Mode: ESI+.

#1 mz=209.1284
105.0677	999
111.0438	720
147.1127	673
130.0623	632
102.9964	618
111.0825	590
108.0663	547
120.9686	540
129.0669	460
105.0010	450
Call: Ion formula probably C11H17N2O2+. Some main peaks are unassigned, so the spectrum may be mixed. Observed at 21.3 min.

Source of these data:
Listed for the study as a whole: rat, mouse
Acquired on: 6530 QTOF/MS
Preparation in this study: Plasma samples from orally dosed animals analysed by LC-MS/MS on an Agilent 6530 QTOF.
Material: plasma
Time: 4 h
Study: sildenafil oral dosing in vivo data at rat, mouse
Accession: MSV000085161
